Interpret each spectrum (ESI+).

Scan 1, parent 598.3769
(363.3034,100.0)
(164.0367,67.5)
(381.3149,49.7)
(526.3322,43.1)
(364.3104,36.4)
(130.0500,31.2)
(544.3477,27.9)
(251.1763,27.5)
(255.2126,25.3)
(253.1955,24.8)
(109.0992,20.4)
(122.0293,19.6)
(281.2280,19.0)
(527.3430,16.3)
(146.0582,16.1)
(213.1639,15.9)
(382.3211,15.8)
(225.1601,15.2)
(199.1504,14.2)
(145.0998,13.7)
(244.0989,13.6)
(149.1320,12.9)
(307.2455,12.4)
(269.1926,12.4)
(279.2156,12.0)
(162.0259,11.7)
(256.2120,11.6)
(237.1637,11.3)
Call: Fragments with one fitting formula: 149.1320 C11H17+, 130.0500 C5H8NO3+. Eluted at 332 s.

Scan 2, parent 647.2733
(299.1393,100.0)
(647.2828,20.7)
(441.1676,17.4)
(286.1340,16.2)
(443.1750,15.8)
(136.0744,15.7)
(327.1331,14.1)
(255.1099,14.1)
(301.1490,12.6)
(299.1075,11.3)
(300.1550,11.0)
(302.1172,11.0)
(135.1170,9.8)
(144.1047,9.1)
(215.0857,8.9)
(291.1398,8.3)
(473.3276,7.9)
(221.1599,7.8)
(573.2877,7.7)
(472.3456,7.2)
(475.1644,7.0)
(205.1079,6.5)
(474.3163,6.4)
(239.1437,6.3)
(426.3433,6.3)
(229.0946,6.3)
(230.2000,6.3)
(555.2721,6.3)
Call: Fragments with one fitting formula: 135.1170 C10H15+. Eluted at 351 s.

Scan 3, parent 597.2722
(311.1385,100.0) C18H19N2O3+
(297.1253,95.0)
(597.2734,91.8) C34H37N4O6+ precursor
(312.1440,22.0)
(298.1254,19.8)
(423.2505,19.4)
(151.0751,19.2) C9H11O2+
(313.1567,14.9) C23H21O+
(191.1076,11.6) C12H15O2+
(299.1379,8.5) C17H19N2O3+
(579.2696,5.0)
(227.1137,5.0) C9H15N4O3+
(238.1147,4.7)
(251.1174,4.7) C16H15N2O+
(152.0776,4.6)
(175.0750,4.2) C11H11O2+
(537.2664,3.7)
(279.1086,3.6)
(505.2398,3.6)
(217.0859,3.6)
(253.1316,3.4)
(269.1304,3.3)
(309.1197,3.2)
(424.2633,3.1)
(149.1348,3.1)
(205.1188,3.1)
(285.1241,3.0)
(524.2466,3.0)
Call: Likely formula C34H36N4O6 ([M+H]+, ion C34H37N4O6+). Likely class: Tetrapyrroles and derivatives. Eluted at 363 s.
Candidates for C34H36N4O6 [M+H]+, with the chance of each: C=CC1=C(C)C(C=c2[nH]c(=Cc3[nH]c(C=C4NC(=O)C(C)=C4C=C)c(C)c3CCC(=O)OC)c(CCC(=O)O)c2C)=NC1=O (in silico), p=7% | C=CC1=C(C)C(C=c2[nH]c(=Cc3[nH]c(C=C4NC(=O)C(C)=C4C=C)c(C)c3CCC(=O)O)c(CCC(=O)OC)c2C)=NC1=O (in silico), p=5% | not listed, p=88%

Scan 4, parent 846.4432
(415.2127,100.0)
(119.0856,67.7) C9H11+
(281.1357,28.1) C15H21O5+
(416.2176,15.7)
(135.0767,8.7)
(417.2215,6.3)
(300.1583,4.7) C18H22NO3+
(357.2776,4.6) C24H37O2+
(120.0869,4.5)
(146.0325,4.2)
(136.0734,4.1)
(319.2485,3.9)
(271.2253,3.8)
(131.0950,3.7)
(91.0536,3.7)
(397.3051,3.7)
(434.2168,3.7)
(349.1911,3.6)
(369.2294,3.6)
(184.0752,3.6)
(384.3329,3.6)
(345.1556,3.5)
(361.2768,3.4)
(395.1004,3.3)
Call: Best ion formula, uncertain: C48H64NO12+. Another ion of the same compound would help confirm this. Eluted at 361 s.

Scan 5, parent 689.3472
(462.2700,100.0) C22H40NO9+
(337.2553,44.5)
(192.0681,29.3) C7H14NO3S+
(463.2684,29.3)
(126.0221,17.9) C2H8NO3S+
(208.0634,14.0) C7H14NO4S+
(146.0580,12.0)
(338.2488,11.9)
(464.2726,11.5)
(319.2433,11.5)
(209.1356,9.7) C13H21S+
(174.0534,9.4) C10H8NO2+
(227.1406,9.3) C16H19O+
(352.1639,7.4)
(653.3376,5.8) C36H49N2O9+ (loss of H4S)
(464.2146,5.8)
(107.0867,5.5)
(248.0997,5.3)
(363.2300,5.0)
(131.0835,4.8)
(174.1369,4.7)
(382.2045,4.7)
(359.2092,4.6) C24H27N2O+
(462.1651,4.3)
(159.1166,4.1) C12H15+
(151.0773,4.0) C6H15O2S+
(260.0897,3.9)
(191.1042,3.8)
Call: Best ion formula, uncertain: C36H53N2O9S+. Eluted at 323 s.
Candidates for C36H52N2O9S [M+H]+, with the chance of each: CC(CCC(=O)NCCS(=O)(=O)O)C1CCC2C3C(O)CC4CC(OC(=O)CC5C(=O)Nc6ccccc65)CCC4(C)C3CC(O)C12C (in silico), p=16% | not listed, p=84%

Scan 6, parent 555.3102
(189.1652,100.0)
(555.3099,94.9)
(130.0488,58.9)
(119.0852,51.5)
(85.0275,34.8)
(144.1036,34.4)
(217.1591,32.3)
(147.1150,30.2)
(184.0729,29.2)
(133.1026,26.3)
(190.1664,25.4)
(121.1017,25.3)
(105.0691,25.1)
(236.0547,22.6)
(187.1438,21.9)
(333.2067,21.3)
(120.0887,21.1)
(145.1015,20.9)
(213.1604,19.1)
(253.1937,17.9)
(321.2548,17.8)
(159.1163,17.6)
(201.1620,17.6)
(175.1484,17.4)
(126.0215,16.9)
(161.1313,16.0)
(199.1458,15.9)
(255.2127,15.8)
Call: Fragments with one fitting formula: 159.1163 C12H15+, 145.1015 C11H13+, 121.1017 C9H13+, 119.0852 C9H11+, 105.0691 C8H9+. Eluted at 326 s.

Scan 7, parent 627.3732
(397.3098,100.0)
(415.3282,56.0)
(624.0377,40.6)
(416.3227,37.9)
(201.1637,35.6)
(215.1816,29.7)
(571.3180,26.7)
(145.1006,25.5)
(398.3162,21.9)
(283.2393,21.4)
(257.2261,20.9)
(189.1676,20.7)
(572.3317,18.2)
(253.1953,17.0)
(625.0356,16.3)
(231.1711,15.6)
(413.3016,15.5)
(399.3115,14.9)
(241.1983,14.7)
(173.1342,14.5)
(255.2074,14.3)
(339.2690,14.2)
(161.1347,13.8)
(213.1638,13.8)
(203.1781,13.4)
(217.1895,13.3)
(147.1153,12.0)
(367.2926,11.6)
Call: Best ion formula, uncertain: C33H55O11+. Eluted at 341 s.

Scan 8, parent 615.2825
(299.1396,100.0) C17H19N2O3+
(285.1242,26.0) C16H17N2O3+
(300.1436,20.4)
(317.1499,12.2) C17H21N2O4+
(243.1118,8.2) C14H15N2O2+
(301.1492,2.8)
(313.1522,2.8)
(286.1270,2.7)
(255.1113,2.7)
(271.1446,2.5)
(318.1537,2.2)
(365.3175,1.6)
(315.1357,1.5)
(244.1126,1.5)
(383.3229,1.4)
(240.1255,1.3)
(283.2425,1.1)
(257.1277,1.0)
Call: Best ion formula, uncertain: C34H39N4O7+. Eluted at 341 s.

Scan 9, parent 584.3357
(184.0742,100.0)
(165.0888,23.0)
(167.0701,15.6) C9H11O3+
(104.1065,14.2) C5H14NO+
(558.0155,12.7)
(185.0748,8.8)
(217.0832,7.2) C6H18O6P+
(584.3340,6.9) C30H51NO8P+ precursor
(138.0539,6.2) C7H8NO2+
(149.1354,5.5)
(91.0522,5.4)
(109.0999,5.2) C8H13+
(151.0747,5.1) C9H11O2+
(147.1170,4.6) C11H15+
(175.0862,4.2)
(123.0518,4.1)
(147.0643,3.9)
(137.0900,3.9)
(243.1459,3.9)
(524.0469,3.9)
(124.9999,3.8)
(124.1211,3.8)
(171.1147,3.7)
(186.1306,3.7)
(566.3624,3.7)
(258.1143,3.6)
(267.1098,3.6)
(105.1120,3.5)
Call: Tentatively the lipid PC 22:5 (C30H50NO8P, [M+H]+). Eluted at 352 s.

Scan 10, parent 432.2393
(119.0855,100.0) C9H11+
(135.0795,59.9) C9H11O+
(107.0855,58.7) C8H11+
(161.1327,16.6) C12H17+
(397.3079,13.5)
(215.1822,13.0)
(109.1010,10.0) C8H13+
(133.0641,9.6) C9H9O+
(91.0529,9.5) C7H7+
(135.1138,9.2)
(147.1173,9.1) C11H15+
(95.0839,9.0)
(121.0978,8.7)
(133.1009,8.4) C10H13+
(229.1995,7.7)
(120.0907,7.1)
(149.1350,7.1)
(173.0960,6.9) C12H13O+
(105.0698,6.8) C8H9+
(173.1266,6.8)
(117.0700,6.0) C9H9+
(187.1156,5.9)
(95.0495,5.6) C6H7O+
(207.1351,5.5)
(108.0801,5.4) C7H10N+
(300.1696,5.4)
(131.0792,5.4)
(159.1195,5.2)
Call: Best ion formula, uncertain: C24H34NO6+. Eluted at 361 s.

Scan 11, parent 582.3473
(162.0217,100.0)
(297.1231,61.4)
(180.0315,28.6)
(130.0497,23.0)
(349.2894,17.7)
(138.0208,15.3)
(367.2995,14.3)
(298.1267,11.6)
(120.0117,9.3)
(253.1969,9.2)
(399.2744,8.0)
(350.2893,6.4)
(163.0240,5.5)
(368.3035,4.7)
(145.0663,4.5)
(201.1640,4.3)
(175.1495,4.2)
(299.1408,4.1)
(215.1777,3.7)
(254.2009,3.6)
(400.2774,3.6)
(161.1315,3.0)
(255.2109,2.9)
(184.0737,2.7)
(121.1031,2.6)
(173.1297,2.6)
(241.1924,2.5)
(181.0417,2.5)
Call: Fragments with one fitting formula: 130.0497 C5H8NO3+. Formula candidates: C31H52NO7S+ 0.20. Eluted at 329 s.

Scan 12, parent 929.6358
(429.3004,100.0) C27H41O4+
(411.2904,59.5) C27H39O3+
(430.3009,21.3)
(412.2928,18.6)
(482.3470,13.8)
(447.3135,9.4)
(431.3137,5.5) C27H43O4+
(483.3519,4.9)
(448.3170,3.3)
(413.2997,2.9)
(475.1730,2.9)
(253.1891,2.5)
(385.3091,2.5)
(432.3186,2.4)
(184.0690,2.4)
(466.2762,2.3)
(506.3373,2.3)
(313.1643,2.1)
(929.6406,1.9) C54H89O12+ precursor
(313.2581,1.9)
(299.1356,1.9)
(463.2855,1.9)
(383.2982,1.8)
(466.3223,1.7)
(480.2722,1.6)
(383.3318,1.6)
(552.2316,1.5)
(504.3120,1.5)
Call: Best ion formula, uncertain: C54H89O12+. Another ion of the same compound would help confirm this. Eluted at 343 s.

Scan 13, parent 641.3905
(151.0749,100.0) C9H11O2+
(467.3162,16.5)
(191.1056,15.9) C12H15O2+
(291.0880,14.1)
(175.0746,11.1) C11H11O2+
(247.0965,9.7) C14H15O4+
(217.0855,8.5) C13H13O3+
(468.3165,8.3)
(152.0780,7.3)
(141.0181,7.2) C6H5O4+
(95.0849,6.6) C7H11+
(165.0880,6.2)
(177.0905,4.7) C11H13O2+
(205.1224,4.6) C13H17O2+
(299.1462,4.1) C15H23O6+
(429.3385,4.1) C28H45O3+
(176.0756,3.6)
(218.0918,3.6)
(389.3091,3.5)
(273.2579,3.5)
(126.0211,3.4)
(164.1516,3.3)
(329.2075,3.2)
(119.0884,3.1)
(189.1640,3.0)
(447.3516,3.0)
(159.1236,2.7)
(130.0513,2.6)
Call: Likely formula C34H56O11 ([M+H]+, ion C34H57O11+). Eluted at 360 s.

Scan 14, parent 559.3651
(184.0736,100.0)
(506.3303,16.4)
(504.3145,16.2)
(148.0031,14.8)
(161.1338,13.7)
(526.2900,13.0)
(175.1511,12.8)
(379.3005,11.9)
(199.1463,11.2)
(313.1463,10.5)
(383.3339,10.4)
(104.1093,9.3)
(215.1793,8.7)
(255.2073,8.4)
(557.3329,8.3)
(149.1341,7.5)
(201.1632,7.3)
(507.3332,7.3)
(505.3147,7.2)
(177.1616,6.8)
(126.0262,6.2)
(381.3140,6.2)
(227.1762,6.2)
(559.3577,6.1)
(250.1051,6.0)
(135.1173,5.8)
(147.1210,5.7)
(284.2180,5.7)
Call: Neutral losses: C6H8O6 to 383.3339, C6H12O6 to 379.3005. Fragments with one fitting formula: 135.1173 C10H15+. Eluted at 345 s.

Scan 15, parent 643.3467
(467.3139,100.0)
(468.3132,23.8)
(151.0743,18.2) C9H11O2+
(643.3453,11.5) C34H52NaO10+ precursor
(199.0251,11.4)
(317.2487,10.6) C21H33O2+
(205.1190,6.4) C11H18NaO2+
(191.1064,5.9) C12H15O2+
(468.2675,5.4)
(483.2727,4.4)
(135.1188,4.3)
(469.3240,4.3) C28H46NaO4+
(217.0794,4.2)
(468.3966,3.8)
(136.1178,3.8)
(327.1608,3.6)
(83.0877,3.3)
(97.0721,3.1)
(165.0867,3.1)
(299.1382,3.1)
(503.2688,3.0)
(469.3776,2.9)
(137.1310,2.8)
(175.0772,2.8)
(193.1059,2.7)
(343.2518,2.7)
(433.3061,2.7)
(195.1087,2.7)
Call: Likely formula C34H52O10 ([M+Na]+, ion C34H52NaO10+). Eluted at 362 s.

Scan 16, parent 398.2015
(217.1593,100.0) C15H21O+
(235.1682,28.9) C15H23O2+
(218.1600,16.1)
(133.1014,7.4) C10H13+
(121.1033,2.8)
(203.1802,2.8)
(331.1450,2.5)
(157.0950,2.4)
(175.1047,2.2)
(203.1370,2.1)
(237.1645,2.0)
(187.1083,2.0)
(205.1476,1.9)
(142.0759,1.9)
(143.0493,1.9)
(236.1746,1.8)
(395.2903,1.8)
(199.0619,1.8)
(143.0820,1.7)
(91.0601,1.7)
(134.1062,1.7)
(160.1259,1.7)
(213.1677,1.7)
(219.1698,1.7)
(315.1658,1.7)
(120.0787,1.7)
(130.0701,1.6)
(113.0136,1.6)
Call: Best ion formula, uncertain: C20H32NO5S+. Eluted at 325 s.

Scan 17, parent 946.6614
(482.3478,100.0) C27H48NO6+
(429.3000,35.7) C27H41O4+
(483.3509,28.1)
(411.2887,17.7) C27H39O3+
(430.3021,11.3)
(447.3112,6.6) C27H43O5+
(412.2917,5.4)
(484.3533,4.4)
(487.3029,2.7)
(465.3170,2.3)
(431.3063,1.8)
(448.3140,1.5)
(480.3267,1.4)
(427.3238,1.3)
(446.3353,1.1)
(929.6417,1.1)
Call: Likely formula C27H44O6 ([2M+NH4]+, ion C54H92NO12+). Likely class: Steroids and steroid derivatives. Another ion of the same compound would help confirm this. Eluted at 343 s.

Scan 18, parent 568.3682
(167.0705,100.0) C9H11O3+
(165.0921,38.5)
(130.0497,27.1) C5H8NO3+
(187.1510,24.4) C11H23S+
(164.0372,22.0) C5H10NO3S+
(175.1516,18.7) C10H23S+
(369.3120,13.7) C26H41O+
(189.1629,12.9) C14H21+
(168.0740,11.9)
(257.2358,11.4)
(161.1302,11.0)
(532.3366,10.7)
(201.1646,9.6) C15H21+
(215.1768,9.2)
(241.1901,9.2)
(227.1816,9.0) C14H27S+
(255.2043,8.8)
(122.0256,8.4) C3H8NO2S+
(121.1032,7.9)
(166.0990,7.7)
(105.0706,7.7) C8H9+
(219.1690,7.3)
(217.1940,7.2) C16H25+
(165.0414,7.2)
(171.1141,7.0)
(184.0831,6.7)
(229.1943,6.6) C17H25+
(145.1033,6.4) C8H17S+
Call: Best ion formula, uncertain: C31H54NO6S+. Eluted at 351 s.

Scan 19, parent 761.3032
(299.1390,100.0) C17H19N2O3+
(475.1721,41.3)
(300.1418,18.8)
(476.1754,10.4)
(184.0745,2.3)
(477.1763,2.2)
(301.1471,2.0)
(287.1381,1.8)
Call: [M+H]+ of C39H44N4O12; a weak lead is Bilirubin glucuronide, C=CC1=C(C)C(=Cc2[nH]c(Cc3[nH]c(C=C4NC(=O)C(C)=C4C=C)c(C)c3CCC(=O)O)c(CCC(=O)OC3OC(C(=O)O)C(O)C(O)C3O)c2C)NC1=O or something close to it. Likely class: Tetrapyrroles and derivatives. Eluted at 343 s.
Candidates for C39H44N4O12 [M+H]+, with the chance of each: Bilirubin glucuronide, C=CC1=C(C)C(=Cc2[nH]c(Cc3[nH]c(C=C4NC(=O)C(C)=C4C=C)c(C)c3CCC(=O)O)c(CCC(=O)OC3OC(C(=O)O)C(O)C(O)C3O)c2C)NC1=O, p=23% | mono(glucosyluronic acid)bilirubin, C=CC1=C(C)C(=Cc2[nH]c(Cc3[nH]c(C=C4NC(=O)C(C)=C4C=C)c(C)c3CCC(=O)OC3OC(C(=O)O)C(O)C(O)C3O)c(CCC(=O)O)c2C)NC1=O, p=21% | C=CC1=C(C)C(=Cc2[nH]c(Cc3[nH]c(C=C4NC(=O)C(C)=C4C=C)c(C)c3CCC(=O)O)c(CCC(=O)OC3C(O)C(O)OC(C(=O)O)C3O)c2C)NC1=O, p=3% | C=CC1=C(C)C(=Cc2[nH]c(Cc3[nH]c(C=C4NC(=O)C(C)=C4C=C)c(C)c3CCC(=O)O)c(CCC(=O)OC3C(O)OC(C(=O)O)C(O)C3O)c2C)NC1=O, p=3% | not listed, p=50%

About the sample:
Species: Mus musculus
Mass spectrometer: maXis
Sample: treatment: gavage of Taurocholic acid; material: gall bladder; method: C18 reverse phase, ESI positive, maXis Impact HD; health: healthy; extract: methanol-water (7:3); background: antibiotic treated (ampicillin, vancomycin, neomycin, metronidazole)
Title: Antibiotic Mice All Tissue
Keywords: Antibiotics, Bile Acids, Mice tissue
MassIVE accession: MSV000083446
